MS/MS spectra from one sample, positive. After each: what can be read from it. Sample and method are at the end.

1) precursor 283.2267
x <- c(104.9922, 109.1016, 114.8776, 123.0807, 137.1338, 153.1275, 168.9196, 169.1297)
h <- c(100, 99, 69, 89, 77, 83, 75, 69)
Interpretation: Tentative composition C17H31O3+. This scan alone may not settle the call. The spectrum may be mixed. Retention 120 s. Energy setting: 30.

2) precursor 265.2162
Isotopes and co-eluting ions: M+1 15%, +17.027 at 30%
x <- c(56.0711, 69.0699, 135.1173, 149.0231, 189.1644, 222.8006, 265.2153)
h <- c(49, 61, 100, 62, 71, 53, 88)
label <- c(NA, "C5H9+", "C10H15+", NA, "C14H21+", NA, "C17H29O2+ (precursor)")
Interpretation: Tentatively CC1C(C)(C)C2=C(C3OC(C)(C)OC3CC2)C1(C)C (C17H28O2, [M+H]+). (p = 0.53). Retention 120 s. Energy setting: 30.
Ranked candidates for C17H28O2 [M+H]+: CC1C(C)(C)C2=C(C3OC(C)(C)OC3CC2)C1(C)C 53% | other 47%

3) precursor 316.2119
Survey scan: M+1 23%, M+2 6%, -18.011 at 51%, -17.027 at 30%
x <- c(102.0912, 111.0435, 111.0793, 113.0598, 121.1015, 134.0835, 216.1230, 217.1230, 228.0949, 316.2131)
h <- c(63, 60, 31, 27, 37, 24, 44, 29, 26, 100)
label <- c("C5H12NO+", "C6H7O2+", "C7H11O+", "C6H9O2+", "C9H13+", NA, "C10H18NO4+", NA, NA, "C16H30NO5+ (precursor)")
Interpretation: The ion is C16H30NO5+. This scan alone may not settle the call. (p = 0.92). Retention 120 s. Energy setting: 30.

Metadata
Organism: Caenorhabditis elegans
Mass spectrometer: Thermo Orbitrap ID-X Tribrid
Genotype: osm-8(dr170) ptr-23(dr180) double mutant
Material: whole worms (day 1 adults)
Time: day 1 adult
Medium: NGM plates with OP50, 51 mM NaCl
Method: positive mode lipidomics, C18
This injection: sample source: C.Elegans tissue
Title: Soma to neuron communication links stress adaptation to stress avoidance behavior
